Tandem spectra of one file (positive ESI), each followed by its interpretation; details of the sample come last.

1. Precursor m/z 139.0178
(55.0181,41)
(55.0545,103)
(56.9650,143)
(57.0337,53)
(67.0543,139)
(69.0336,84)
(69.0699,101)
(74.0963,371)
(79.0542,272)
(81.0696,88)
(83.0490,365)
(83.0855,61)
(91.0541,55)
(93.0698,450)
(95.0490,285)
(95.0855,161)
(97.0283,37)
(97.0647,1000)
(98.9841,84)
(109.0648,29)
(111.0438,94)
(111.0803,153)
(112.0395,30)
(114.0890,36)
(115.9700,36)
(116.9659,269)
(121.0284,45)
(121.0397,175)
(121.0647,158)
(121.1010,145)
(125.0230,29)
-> Small ions: 57.0337 C3H5O+, 55.0545 C4H7+. tR 3.4 min.

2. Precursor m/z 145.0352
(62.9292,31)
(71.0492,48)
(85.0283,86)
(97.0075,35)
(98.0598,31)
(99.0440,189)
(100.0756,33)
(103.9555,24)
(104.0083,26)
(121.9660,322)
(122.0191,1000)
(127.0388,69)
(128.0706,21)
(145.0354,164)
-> Small ions: 99.0440 C5H7O2+, 85.0283 C4H5O2+. tR 3.7 min.

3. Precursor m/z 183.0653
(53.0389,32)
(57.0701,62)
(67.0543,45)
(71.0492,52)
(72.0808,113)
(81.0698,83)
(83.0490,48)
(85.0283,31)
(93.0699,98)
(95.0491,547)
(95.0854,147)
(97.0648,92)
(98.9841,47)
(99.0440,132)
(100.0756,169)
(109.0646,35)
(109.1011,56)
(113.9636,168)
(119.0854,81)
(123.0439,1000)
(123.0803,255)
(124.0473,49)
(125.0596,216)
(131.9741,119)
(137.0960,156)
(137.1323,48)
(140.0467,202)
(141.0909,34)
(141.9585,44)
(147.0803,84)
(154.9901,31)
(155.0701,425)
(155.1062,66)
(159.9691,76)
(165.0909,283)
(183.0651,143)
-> [M+H]+ of C9H10O4; a weak lead is Syringaldehyde, COc1cc(C=O)cc(OC)c1O or something close to it. tR 3.8 min.
Assigned peaks: m/z 67.0543 C5H7+; m/z 71.0492 C4H7O+; m/z 81.0698 C6H9+; m/z 83.0490 C5H7O+; m/z 93.0699 C7H9+; m/z 95.0491 C6H7O+; m/z 95.0854 C7H11+; m/z 97.0648 C6H9O+; m/z 99.0440 C5H7O2+; m/z 123.0439 C7H7O2+; m/z 125.0596 C7H9O2+; m/z 140.0467 C7H8O3+•; m/z 155.0701 C8H11O3+; m/z 183.0651 precursor
Ranked candidates for C9H10O4 [M+H]+: Syringaldehyde, COc1cc(C=O)cc(OC)c1O (35%); none of these (65%)

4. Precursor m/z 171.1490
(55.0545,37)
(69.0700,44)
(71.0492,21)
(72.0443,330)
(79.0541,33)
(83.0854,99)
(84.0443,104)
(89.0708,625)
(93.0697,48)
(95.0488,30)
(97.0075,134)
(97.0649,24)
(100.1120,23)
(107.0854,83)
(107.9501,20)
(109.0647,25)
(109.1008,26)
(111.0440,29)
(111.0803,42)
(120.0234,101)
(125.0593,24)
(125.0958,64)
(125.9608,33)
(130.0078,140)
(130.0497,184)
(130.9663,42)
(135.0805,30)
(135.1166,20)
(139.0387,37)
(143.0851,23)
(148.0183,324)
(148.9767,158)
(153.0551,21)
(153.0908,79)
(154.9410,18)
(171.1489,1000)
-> Likely formula C9H18N2O ([M+H]+, ion C9H19N2O+). tR 3.9 min.
Assigned peaks: m/z 55.0545 C4H7+; m/z 69.0700 C5H9+; m/z 72.0443 C3H6NO+; m/z 79.0541 C6H7+; m/z 83.0854 C6H11+; m/z 84.0443 C4H6NO+; m/z 89.0708 C3H9N2O+; m/z 93.0697 C7H9+; m/z 107.0854 C8H11+; m/z 109.1008 C8H13+; m/z 111.0803 C7H11O+; m/z 125.0958 C8H13O+; m/z 171.1489 precursor
Ranked candidates for C9H18N2O [M+H]+: 3-Cyclohexyl-1,1-dimethylurea, CN(C)C(=O)NC1CCCCC1 (14%); none of these (86%)

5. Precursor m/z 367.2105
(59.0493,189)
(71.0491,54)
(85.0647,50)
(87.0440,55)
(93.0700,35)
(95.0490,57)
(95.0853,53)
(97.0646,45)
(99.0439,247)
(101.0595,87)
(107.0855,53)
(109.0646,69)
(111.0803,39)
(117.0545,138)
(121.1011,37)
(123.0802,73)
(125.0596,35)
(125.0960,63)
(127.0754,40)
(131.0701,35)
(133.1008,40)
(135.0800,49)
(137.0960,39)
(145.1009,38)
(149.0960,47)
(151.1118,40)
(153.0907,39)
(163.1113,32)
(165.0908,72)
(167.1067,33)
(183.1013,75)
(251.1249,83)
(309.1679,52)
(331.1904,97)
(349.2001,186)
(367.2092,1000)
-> Ion formula probably C18H32NaO6+. tR 3.9 min.
Assigned peaks: m/z 59.0493 C3H7O+; m/z 71.0491 C4H7O+; m/z 85.0647 C5H9O+; m/z 87.0440 C4H7O2+; m/z 93.0700 C7H9+; m/z 95.0490 C6H7O+; m/z 95.0853 C7H11+; m/z 97.0646 C6H9O+; m/z 99.0439 C5H7O2+; m/z 101.0595 C5H9O2+; m/z 107.0855 C8H11+; m/z 109.0646 C7H9O+; m/z 111.0803 C7H11O+; m/z 117.0545 C5H9O3+; m/z 121.1011 C9H13+; m/z 123.0802 C8H11O+; m/z 125.0596 C7H9O2+; m/z 125.0960 C8H13O+; m/z 127.0754 C7H11O2+; m/z 131.0701 C6H11O3+; m/z 133.1008 C10H13+; m/z 135.0800 C9H11O+; m/z 137.0960 C9H13O+; m/z 145.1009 C11H13+; m/z 149.0960 C10H13O+; m/z 151.1118 C10H15O+; m/z 153.0907 C9H13O2+; m/z 163.1113 C11H15O+; m/z 165.0908 C10H13O2+; m/z 167.1067 C10H15O2+; m/z 183.1013 C10H15O3+; m/z 251.1249 C12H20NaO4+; m/z 309.1679 C15H26NaO5+; m/z 367.2092 precursor

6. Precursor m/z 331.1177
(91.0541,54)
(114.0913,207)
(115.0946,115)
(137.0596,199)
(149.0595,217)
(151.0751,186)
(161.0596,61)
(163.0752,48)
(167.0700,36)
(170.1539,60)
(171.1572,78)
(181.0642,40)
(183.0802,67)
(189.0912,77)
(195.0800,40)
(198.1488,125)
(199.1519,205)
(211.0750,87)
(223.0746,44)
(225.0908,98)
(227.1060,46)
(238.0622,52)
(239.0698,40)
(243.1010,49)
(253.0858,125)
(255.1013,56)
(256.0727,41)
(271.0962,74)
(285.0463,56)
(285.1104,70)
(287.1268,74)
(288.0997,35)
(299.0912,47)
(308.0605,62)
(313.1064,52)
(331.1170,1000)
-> Ion formula probably C18H19O6+. tR 3.9 min.
Assigned peaks: m/z 91.0541 C7H7+; m/z 137.0596 C8H9O2+; m/z 149.0595 C9H9O2+; m/z 151.0751 C9H11O2+; m/z 161.0596 C10H9O2+; m/z 163.0752 C10H11O2+; m/z 167.0700 C9H11O3+; m/z 181.0642 C13H9O+; m/z 183.0802 C13H11O+; m/z 189.0912 C12H13O2+; m/z 195.0800 C14H11O+; m/z 211.0750 C14H11O2+; m/z 223.0746 C15H11O2+; m/z 225.0908 C15H13O2+; m/z 227.1060 C15H15O2+; m/z 238.0622 C15H10O3+•; m/z 239.0698 C15H11O3+; m/z 243.1010 C15H15O3+; m/z 253.0858 C16H13O3+; m/z 255.1013 C16H15O3+; m/z 256.0727 C15H12O4+•; m/z 271.0962 C16H15O4+; m/z 287.1268 C17H19O4+; m/z 288.0997 C16H16O5+•; m/z 299.0912 C17H15O5+; m/z 313.1064 C18H17O5+; m/z 331.1170 precursor

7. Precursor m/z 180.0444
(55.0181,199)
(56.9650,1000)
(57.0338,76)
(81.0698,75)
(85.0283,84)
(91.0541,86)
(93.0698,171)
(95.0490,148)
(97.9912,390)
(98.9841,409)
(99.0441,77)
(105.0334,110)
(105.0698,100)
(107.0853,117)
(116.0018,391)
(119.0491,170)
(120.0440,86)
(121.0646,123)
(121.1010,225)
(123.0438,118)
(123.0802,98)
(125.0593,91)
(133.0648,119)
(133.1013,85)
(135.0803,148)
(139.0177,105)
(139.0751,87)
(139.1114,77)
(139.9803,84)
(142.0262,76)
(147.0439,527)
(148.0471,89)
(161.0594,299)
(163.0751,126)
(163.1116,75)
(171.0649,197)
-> Small ions: 105.0698 C8H9+, 85.0283 C4H5O2+, 57.0338 C3H5O+, 55.0181 C3H3O+. tR 4.0 min.

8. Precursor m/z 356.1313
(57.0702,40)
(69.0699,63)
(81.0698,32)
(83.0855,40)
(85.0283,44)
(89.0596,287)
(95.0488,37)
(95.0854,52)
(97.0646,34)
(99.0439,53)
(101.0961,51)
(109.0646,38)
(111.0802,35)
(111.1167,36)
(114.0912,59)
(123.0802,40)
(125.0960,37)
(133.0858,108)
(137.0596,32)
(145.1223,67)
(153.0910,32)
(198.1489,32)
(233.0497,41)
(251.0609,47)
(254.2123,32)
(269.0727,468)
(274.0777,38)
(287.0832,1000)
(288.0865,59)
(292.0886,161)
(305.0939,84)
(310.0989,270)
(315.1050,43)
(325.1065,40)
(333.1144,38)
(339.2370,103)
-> Small ions: 145.1223 C8H17O2+, 133.0858 C6H13O3+, 114.0912 C6H12NO+, 101.0961 C6H13O+, 99.0439 C5H7O2+, 95.0854 C7H11+, 89.0596 C4H9O2+, 69.0699 C5H9+. Often a marker: 89.0596 (polyethylene glycol unit); isomers are possible. tR 4.0 min.

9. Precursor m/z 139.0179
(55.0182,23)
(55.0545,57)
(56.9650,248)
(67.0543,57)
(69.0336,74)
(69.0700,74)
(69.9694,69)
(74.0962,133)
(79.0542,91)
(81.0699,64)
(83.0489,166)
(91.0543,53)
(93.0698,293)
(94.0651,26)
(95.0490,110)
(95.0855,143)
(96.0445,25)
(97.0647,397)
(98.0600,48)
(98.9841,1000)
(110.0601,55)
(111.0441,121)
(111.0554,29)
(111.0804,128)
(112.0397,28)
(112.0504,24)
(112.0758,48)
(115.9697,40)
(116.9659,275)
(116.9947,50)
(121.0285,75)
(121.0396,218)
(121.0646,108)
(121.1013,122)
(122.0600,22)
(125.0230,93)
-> Small ions: 55.0545 C4H7+. tR 4.0 min.

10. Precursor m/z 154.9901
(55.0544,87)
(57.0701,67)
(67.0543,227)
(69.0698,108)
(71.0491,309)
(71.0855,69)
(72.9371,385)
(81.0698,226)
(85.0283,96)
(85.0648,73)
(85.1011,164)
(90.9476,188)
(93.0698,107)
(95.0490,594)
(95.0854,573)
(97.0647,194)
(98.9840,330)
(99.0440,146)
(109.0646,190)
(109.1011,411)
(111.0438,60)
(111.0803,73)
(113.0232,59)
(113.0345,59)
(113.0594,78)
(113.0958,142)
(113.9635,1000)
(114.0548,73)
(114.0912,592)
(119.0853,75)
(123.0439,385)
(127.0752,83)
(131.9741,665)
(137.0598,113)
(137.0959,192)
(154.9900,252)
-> Likely iron adduct ion: FeC4H7N2O+. This scan alone may not settle the call. tR 4.0 min.

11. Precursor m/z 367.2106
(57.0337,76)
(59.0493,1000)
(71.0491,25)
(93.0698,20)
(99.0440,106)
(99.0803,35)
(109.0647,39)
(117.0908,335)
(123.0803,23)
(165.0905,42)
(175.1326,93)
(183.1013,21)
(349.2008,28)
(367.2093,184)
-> Ion formula probably C20H31O6+. This scan alone may not settle the call. tR 4.1 min.
Assigned peaks: m/z 57.0337 C3H5O+; m/z 59.0493 C3H7O+; m/z 99.0440 C5H7O2+; m/z 117.0908 C6H13O2+; m/z 165.0905 C10H13O2+; m/z 175.1326 C9H19O3+; m/z 367.2093 precursor

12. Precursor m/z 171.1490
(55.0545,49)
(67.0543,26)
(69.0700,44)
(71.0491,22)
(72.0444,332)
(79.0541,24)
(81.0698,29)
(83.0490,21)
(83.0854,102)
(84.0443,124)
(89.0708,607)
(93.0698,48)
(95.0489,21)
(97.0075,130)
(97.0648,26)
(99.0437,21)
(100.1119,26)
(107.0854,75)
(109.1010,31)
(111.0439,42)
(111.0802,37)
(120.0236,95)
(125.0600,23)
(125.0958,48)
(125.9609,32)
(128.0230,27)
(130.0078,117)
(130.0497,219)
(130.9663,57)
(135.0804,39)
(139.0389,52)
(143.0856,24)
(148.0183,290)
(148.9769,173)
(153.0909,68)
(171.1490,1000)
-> Likely formula C9H18N2O ([M+H]+, ion C9H19N2O+). This scan alone may not settle the call. tR 4.1 min.
Assigned peaks: m/z 55.0545 C4H7+; m/z 67.0543 C5H7+; m/z 69.0700 C5H9+; m/z 72.0444 C3H6NO+; m/z 81.0698 C6H9+; m/z 83.0854 C6H11+; m/z 84.0443 C4H6NO+; m/z 89.0708 C3H9N2O+; m/z 93.0698 C7H9+; m/z 97.0648 C6H9O+; m/z 100.1119 C6H14N+; m/z 107.0854 C8H11+; m/z 109.1010 C8H13+; m/z 111.0802 C7H11O+; m/z 125.0958 C8H13O+; m/z 171.1490 precursor

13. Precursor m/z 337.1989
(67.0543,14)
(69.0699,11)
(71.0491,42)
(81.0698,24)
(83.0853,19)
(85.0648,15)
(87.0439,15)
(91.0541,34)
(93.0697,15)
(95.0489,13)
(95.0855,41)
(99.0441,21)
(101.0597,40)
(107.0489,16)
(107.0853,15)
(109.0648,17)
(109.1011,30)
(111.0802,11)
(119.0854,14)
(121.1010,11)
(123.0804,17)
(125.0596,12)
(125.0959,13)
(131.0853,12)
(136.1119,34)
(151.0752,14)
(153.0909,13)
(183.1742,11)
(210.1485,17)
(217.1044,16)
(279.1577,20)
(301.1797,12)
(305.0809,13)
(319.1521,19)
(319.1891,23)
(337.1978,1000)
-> Losses from the precursor: H2O to 319.1891. Small ions: 153.0909 C9H13O2+, 151.0752 C9H11O2+, 136.1119 C9H14N+, 131.0853 C10H11+, 125.0959 C8H13O+, 125.0596 C7H9O2+, 123.0804 C8H11O+, 121.1010 C9H13+, 119.0854 C9H11+, 111.0802 C7H11O+, 109.1011 C8H13+, 109.0648 C7H9O+, 107.0853 C8H11+, 107.0489 C7H7O+, 101.0597 C5H9O2+, 99.0441 C5H7O2+, 95.0855 C7H11+, 95.0489 C6H7O+, 93.0697 C7H9+, 91.0541 C7H7+, 87.0439 C4H7O2+, 85.0648 C5H9O+, 83.0853 C6H11+, 81.0698 C6H9+, 71.0491 C4H7O+, 69.0699 C5H9+, 67.0543 C5H7+. Often a marker: 91.0541 (benzyl or tropylium); isomers are possible. tR 4.1 min.

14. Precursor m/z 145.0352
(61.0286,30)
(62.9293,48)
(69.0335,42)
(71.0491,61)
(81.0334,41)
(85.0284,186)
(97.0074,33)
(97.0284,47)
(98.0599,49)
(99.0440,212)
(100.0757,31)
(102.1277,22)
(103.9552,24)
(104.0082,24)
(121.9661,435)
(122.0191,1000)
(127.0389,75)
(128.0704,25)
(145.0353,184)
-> Small ions: 99.0440 C5H7O2+, 85.0284 C4H5O2+, 71.0491 C4H7O+. tR 4.2 min.

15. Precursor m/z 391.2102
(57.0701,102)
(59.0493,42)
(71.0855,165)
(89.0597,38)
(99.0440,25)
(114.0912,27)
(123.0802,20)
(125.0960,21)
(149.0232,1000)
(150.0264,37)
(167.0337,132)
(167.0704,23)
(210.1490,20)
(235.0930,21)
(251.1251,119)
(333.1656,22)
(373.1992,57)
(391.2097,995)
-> Ion formula probably C20H32NaO6+. tR 4.2 min.
Assigned peaks: m/z 57.0701 C4H9+; m/z 59.0493 C3H7O+; m/z 71.0855 C5H11+; m/z 149.0232 C8H5O3+; m/z 167.0337 C8H7O4+; m/z 251.1251 C12H20NaO4+; m/z 373.1992 C20H30NaO5+; m/z 391.2097 precursor

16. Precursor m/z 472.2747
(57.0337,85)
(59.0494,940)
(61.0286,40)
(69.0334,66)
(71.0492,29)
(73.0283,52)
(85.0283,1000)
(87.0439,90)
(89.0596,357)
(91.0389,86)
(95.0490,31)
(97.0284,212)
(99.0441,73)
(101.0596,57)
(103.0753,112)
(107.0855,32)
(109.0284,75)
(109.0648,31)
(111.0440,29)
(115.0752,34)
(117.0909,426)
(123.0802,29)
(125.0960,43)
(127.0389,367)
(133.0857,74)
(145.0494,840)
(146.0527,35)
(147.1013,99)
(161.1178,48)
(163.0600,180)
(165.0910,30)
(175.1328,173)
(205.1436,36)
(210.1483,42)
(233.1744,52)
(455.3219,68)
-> Likely formula C20H38O11 ([M+NH4]+, ion C20H42NO11+). Class: Fatty Acyls. tR 4.2 min.
Assigned peaks: m/z 57.0337 C3H5O+; m/z 59.0494 C3H7O+; m/z 69.0334 C4H5O+; m/z 73.0283 C3H5O2+; m/z 85.0283 C4H5O2+; m/z 87.0439 C4H7O2+; m/z 89.0596 C4H9O2+; m/z 91.0389 C3H7O3+; m/z 97.0284 C5H5O2+; m/z 99.0441 C5H7O2+; m/z 101.0596 C5H9O2+; m/z 103.0753 C5H11O2+; m/z 109.0284 C6H5O2+; m/z 117.0909 C6H13O2+; m/z 125.0960 C8H13O+; m/z 127.0389 C6H7O3+; m/z 133.0857 C6H13O3+; m/z 145.0494 C6H9O4+; m/z 147.1013 C7H15O3+; m/z 161.1178 C8H17O3+; m/z 163.0600 C6H11O5+; m/z 175.1328 C9H19O3+; m/z 210.1483 C12H20NO2+; m/z 233.1744 C12H25O4+
Ranked candidates for C20H38O11 [M+NH4]+: CCCCCCCCOC1OC(CO)C(OC2OC(CO)C(O)C(O)C2O)C(O)C1O (18%); none of these (82%)

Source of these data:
Source given for the study: built environment
Mass spectrometer: Q Exactive
Study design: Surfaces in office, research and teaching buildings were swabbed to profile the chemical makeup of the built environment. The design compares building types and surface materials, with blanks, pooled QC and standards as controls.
Sample: extract: 50% ethanol; method: C18 positive ESI Q Exactive Plus; surface location: elevatorFloor; material: cloth surface swab; setting: research building
Dataset: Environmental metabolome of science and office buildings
